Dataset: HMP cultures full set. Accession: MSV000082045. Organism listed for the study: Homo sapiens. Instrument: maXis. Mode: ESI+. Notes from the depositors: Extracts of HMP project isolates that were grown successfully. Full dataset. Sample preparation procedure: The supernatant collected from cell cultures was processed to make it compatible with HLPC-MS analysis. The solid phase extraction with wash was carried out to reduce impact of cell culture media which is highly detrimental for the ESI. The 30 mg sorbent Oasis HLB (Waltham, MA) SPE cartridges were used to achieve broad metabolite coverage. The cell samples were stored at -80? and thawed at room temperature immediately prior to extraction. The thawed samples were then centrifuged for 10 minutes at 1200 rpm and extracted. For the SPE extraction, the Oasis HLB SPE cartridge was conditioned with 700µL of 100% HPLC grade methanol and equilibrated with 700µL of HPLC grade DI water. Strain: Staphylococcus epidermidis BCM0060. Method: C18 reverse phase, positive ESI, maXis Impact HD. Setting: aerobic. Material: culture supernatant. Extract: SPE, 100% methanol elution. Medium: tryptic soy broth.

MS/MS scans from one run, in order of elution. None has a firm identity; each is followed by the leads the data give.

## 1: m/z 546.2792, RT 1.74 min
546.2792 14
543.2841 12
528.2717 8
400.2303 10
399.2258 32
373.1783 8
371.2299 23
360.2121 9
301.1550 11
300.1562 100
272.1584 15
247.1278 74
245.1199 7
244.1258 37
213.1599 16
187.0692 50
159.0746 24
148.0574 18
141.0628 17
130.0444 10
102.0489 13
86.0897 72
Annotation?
C23H40N5O10+; most likely C23H39N5O10 as [M+H]+. No structure assigned. This scan alone may not settle the call. Estimated probability 0.78.
Peak formulas, by exact mass: 187.0692: C5H9N5O3+• | 213.1599: C11H21N2O2+ | 244.1258: C5H18N5O6+ | 247.1278: C10H19N2O5+ | 272.1584: C12H22N3O4+ | 360.2121: C16H30N3O6+ (loss of C7H10N2O4) | 373.1783: C13H29N2O10+ (loss of C10H11N3) | 546.2792: precursor

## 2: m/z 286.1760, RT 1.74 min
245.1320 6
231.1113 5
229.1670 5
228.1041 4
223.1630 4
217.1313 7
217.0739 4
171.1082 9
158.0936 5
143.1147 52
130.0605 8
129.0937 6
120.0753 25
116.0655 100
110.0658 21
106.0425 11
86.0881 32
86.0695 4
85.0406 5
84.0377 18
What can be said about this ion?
C13H24N3O4+; most likely C13H23N3O4 as [M+H]+. No structure assigned. Some main peaks are unassigned, so the spectrum may be mixed.

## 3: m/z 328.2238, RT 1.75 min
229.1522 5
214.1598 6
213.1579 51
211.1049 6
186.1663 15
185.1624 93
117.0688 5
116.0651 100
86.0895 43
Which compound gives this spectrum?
Ion formula C16H30N3O4+; adduct and structure open. This scan alone may not settle the call. Some main peaks are unassigned, so the spectrum may be mixed.

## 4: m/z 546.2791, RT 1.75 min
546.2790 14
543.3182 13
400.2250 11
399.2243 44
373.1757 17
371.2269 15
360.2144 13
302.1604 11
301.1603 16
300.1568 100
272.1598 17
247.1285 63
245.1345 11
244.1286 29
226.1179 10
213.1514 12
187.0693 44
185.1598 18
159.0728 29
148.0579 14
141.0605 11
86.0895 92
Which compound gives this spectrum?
C23H40N5O10+; most likely C23H39N5O10 as [M+H]+. No structure assigned. This scan alone may not settle the call. Estimated probability 0.85.
Peak formulas, by exact mass: 187.0693: C5H9N5O3+• | 213.1514: C15H19N+• | 226.1179: C10H16N3O3+ | 244.1286: C10H18N3O4+ | 247.1285: C10H19N2O5+ | 272.1598: C12H22N3O4+ | 373.1757: C20H25N2O5+ (loss of C3H15N3O5)

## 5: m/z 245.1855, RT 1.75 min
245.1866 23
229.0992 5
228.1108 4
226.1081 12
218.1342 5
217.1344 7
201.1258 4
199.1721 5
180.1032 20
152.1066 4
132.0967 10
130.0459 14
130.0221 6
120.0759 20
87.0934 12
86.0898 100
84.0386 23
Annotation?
Ion formula C12H25N2O3+; adduct and structure open. This scan alone may not settle the call. Some main peaks are unassigned, so the spectrum may be mixed.

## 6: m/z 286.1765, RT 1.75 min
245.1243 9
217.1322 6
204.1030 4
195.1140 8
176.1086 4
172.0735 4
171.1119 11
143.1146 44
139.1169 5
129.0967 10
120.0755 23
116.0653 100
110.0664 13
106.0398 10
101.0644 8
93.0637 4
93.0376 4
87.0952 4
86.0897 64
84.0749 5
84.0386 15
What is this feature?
Best ion formula, uncertain: C13H24N3O4+. Some main peaks are unassigned, so the spectrum may be mixed.

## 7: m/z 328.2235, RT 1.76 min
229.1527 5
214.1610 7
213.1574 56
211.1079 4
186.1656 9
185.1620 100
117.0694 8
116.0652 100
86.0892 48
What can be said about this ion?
Ion formula C16H30N3O4+; adduct and structure open. This scan alone may not settle the call. Some main peaks are unassigned, so the spectrum may be mixed.

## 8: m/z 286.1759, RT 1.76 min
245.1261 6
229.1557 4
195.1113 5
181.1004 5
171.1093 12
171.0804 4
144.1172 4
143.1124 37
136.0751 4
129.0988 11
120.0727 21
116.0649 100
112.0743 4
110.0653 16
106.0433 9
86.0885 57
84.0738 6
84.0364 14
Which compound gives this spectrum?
Best ion formula, uncertain: C13H24N3O4+. Some main peaks are unassigned, so the spectrum may be mixed.

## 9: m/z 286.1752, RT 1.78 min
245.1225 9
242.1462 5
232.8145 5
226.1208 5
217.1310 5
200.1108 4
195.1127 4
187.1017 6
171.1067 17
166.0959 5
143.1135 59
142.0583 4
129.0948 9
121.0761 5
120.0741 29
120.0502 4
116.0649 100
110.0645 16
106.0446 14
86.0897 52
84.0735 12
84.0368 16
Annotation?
Best ion formula, uncertain: C13H24N3O4+. Some main peaks are unassigned, so the spectrum may be mixed.

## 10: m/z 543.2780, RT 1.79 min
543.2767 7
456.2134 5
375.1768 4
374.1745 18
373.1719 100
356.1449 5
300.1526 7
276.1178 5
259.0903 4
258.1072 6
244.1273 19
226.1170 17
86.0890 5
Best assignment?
C23H39N6O9+; most likely C23H38N6O9 as [M+H]+. No structure assigned. This scan alone may not settle the call. Estimated probability 0.90.
Peak formulas, by exact mass: 226.1170: C10H16N3O3+ | 258.1072: C10H16N3O5+ | 276.1178: C10H18N3O6+ | 356.1449: C15H22N3O7+ (loss of C8H17N3O2) | 543.2767: precursor

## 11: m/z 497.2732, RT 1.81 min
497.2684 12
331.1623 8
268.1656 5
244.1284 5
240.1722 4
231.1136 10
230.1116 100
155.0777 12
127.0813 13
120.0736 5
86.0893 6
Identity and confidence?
Tentatively CCC(C)C(NC(=O)C1CCCN1C(=O)CN)C(=O)N1CCCC1C(=O)NC(CC(N)=O)C(=O)O or a related isomer (C22H36N6O7, [M+H]+). Likely class: Polypeptides. Estimated probability 0.51.
Peak formulas, by exact mass: 240.1722: C17H22N+ | 244.1284: C10H18N3O4+ | 268.1656: C13H22N3O3+ | 497.2684: precursor
Chance of each structure for C22H36N6O7 [M+H]+: CCC(C)C(NC(=O)C1CCCN1C(=O)CN)C(=O)N1CCCC1C(=O)NC(CC(N)=O)C(=O)O, p=0.10 | CCC(C)C(NC(=O)CNC(=O)C1CCCN1)C(=O)N1CCCC1C(=O)NC(CC(N)=O)C(=O)O (in silico), p=0.03 | not listed, p=0.87

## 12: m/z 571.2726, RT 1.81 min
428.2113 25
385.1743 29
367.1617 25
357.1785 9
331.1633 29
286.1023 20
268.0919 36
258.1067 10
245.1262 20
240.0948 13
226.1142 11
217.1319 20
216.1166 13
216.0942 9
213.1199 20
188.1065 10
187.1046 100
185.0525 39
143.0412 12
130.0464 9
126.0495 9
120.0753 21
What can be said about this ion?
C24H39N6O10+; most likely C24H38N6O10 as [M+H]+. No structure assigned. This scan alone may not settle the call. Estimated probability 0.74.
Peak formulas, by exact mass: 213.1199: C5H17N4O5+ | 217.1319: C13H17N2O+ | 226.1142: C5H16N5O5+ | 258.1067: C10H16N3O5+ | 268.0919: C11H14N3O5+ | 286.1023: C11H16N3O6+ | 331.1633: C18H23N2O4+ | 385.1743: C21H25N2O5+ (loss of C3H14N4O5) | 428.2113: C18H30N5O7+ (loss of C6H9NO3)

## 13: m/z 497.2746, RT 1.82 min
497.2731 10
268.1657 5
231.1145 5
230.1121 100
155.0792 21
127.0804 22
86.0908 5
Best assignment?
Tentatively CCC(C)C(NC(=O)C1CCCN1C(=O)CN)C(=O)N1CCCC1C(=O)NC(CC(N)=O)C(=O)O or a related isomer (C22H36N6O7, [M+H]+). Likely class: Polypeptides. Estimated probability 0.51.
Peak formulas, by exact mass: 155.0792: C5H9N5O+• | 230.1121: C9H16N3O4+ | 268.1657: C13H22N3O3+ | 497.2731: precursor
Chance of each structure for C22H36N6O7 [M+H]+: CCC(C)C(NC(=O)C1CCCN1C(=O)CN)C(=O)N1CCCC1C(=O)NC(CC(N)=O)C(=O)O, p=0.10 | CCC(C)C(NC(=O)CNC(=O)C1CCCN1)C(=O)N1CCCC1C(=O)NC(CC(N)=O)C(=O)O (in silico), p=0.03 | not listed, p=0.87

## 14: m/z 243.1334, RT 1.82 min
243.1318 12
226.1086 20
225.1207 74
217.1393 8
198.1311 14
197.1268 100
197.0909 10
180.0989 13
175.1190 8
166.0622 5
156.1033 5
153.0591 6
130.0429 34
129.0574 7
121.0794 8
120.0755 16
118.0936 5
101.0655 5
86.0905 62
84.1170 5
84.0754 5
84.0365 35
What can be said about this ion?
Ion formula C11H19N2O4+; adduct and structure open. This scan alone may not settle the call.

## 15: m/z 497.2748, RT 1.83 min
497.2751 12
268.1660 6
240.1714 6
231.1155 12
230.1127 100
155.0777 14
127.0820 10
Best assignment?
Tentatively CCC(C)C(NC(=O)C1CCCN1C(=O)CN)C(=O)N1CCCC1C(=O)NC(CC(N)=O)C(=O)O or a related isomer (C22H36N6O7, [M+H]+). Likely class: Polypeptides. Estimated probability 0.52.
Peak formulas, by exact mass: 230.1127: C9H16N3O4+ | 497.2751: precursor
Chance of each structure for C22H36N6O7 [M+H]+: CCC(C)C(NC(=O)C1CCCN1C(=O)CN)C(=O)N1CCCC1C(=O)NC(CC(N)=O)C(=O)O, p=0.30 | CC(C)CC(NC(=O)C1CCCN1C(=O)CN)C(=O)N1CCCC1C(=O)NC(CC(N)=O)C(=O)O (in silico), p=0.10 | not listed, p=0.60

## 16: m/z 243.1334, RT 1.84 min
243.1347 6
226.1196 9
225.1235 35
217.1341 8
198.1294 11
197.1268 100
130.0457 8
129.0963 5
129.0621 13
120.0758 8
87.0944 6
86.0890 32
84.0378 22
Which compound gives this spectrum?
C11H19N2O4+; most likely C11H18N2O4 as [M+H]+. No structure assigned. This scan alone may not settle the call. Estimated probability 0.86.
Peak formulas, by exact mass: 197.1268: C10H17N2O2+ (loss of CH2O2) | 225.1235: C11H17N2O3+ (loss of H2O) | 243.1347: precursor
Chance of each structure for C11H18N2O4 [M+H]+: PyroglutamylIsoleucine, CCC(C)C(NC(=O)C1CCC(=O)N1)C(=O)O, p=0.09 | Pyroglutamylleucine, CC(C)CC(NC(=O)C1CCC(=O)N1)C(=O)O, p=0.05 | not listed, p=0.86

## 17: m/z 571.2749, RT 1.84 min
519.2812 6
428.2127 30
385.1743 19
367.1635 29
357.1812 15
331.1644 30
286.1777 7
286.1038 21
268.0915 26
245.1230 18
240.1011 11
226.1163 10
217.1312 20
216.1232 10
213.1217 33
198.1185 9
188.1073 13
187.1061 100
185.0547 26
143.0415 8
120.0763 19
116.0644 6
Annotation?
C24H39N6O10+; most likely C24H38N6O10 as [M+H]+. No structure assigned. This scan alone may not settle the call. Estimated probability 0.74.
Peak formulas, by exact mass: 120.0763: C3H10N3O2+ | 185.0547: C7H9N2O4+ | 213.1217: C10H17N2O3+ | 240.1011: C15H14NO2+ | 245.1230: C9H17N4O4+ | 268.0915: C11H14N3O5+ | 331.1644: C18H23N2O4+ | 357.1812: C20H25N2O4+ | 367.1635: C21H23N2O4+ | 385.1743: C21H25N2O5+ (loss of C3H14N4O5) | 428.2127: C18H30N5O7+ (loss of C6H9NO3)

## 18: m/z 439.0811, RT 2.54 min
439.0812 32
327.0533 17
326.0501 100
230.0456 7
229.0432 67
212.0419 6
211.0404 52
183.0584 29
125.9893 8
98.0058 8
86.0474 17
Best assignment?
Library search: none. Tentative formulas, best first: C18H19N2O9S+ 0.27.

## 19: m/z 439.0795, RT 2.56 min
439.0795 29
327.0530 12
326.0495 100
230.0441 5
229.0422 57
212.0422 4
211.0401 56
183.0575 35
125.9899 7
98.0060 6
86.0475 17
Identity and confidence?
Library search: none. Tentative formulas, best first: C18H19N2O9S+ 0.16.

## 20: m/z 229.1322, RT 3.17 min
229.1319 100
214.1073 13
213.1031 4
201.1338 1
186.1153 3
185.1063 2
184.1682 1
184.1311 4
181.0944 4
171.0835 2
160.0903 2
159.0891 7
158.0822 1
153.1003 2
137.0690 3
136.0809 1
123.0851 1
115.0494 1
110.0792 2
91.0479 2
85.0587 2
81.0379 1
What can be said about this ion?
Ion formula C14H17N2O+; adduct and structure open. This scan alone may not settle the call.

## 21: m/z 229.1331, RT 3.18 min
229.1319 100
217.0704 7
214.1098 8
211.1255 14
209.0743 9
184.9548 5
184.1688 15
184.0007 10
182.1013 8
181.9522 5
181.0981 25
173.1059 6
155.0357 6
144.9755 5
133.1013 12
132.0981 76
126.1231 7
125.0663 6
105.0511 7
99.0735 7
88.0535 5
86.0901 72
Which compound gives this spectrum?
Best ion formula, uncertain: C14H17N2O+. This scan alone may not settle the call. Some main peaks are unassigned, so the spectrum may be mixed.

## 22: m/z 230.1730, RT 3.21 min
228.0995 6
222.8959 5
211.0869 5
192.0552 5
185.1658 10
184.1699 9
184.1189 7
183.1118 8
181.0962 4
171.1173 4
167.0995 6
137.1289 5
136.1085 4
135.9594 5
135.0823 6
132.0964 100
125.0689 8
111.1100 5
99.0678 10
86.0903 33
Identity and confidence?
Ion formula C12H24NO3+; adduct and structure open. This scan alone may not settle the call. Some main peaks are unassigned, so the spectrum may be mixed.
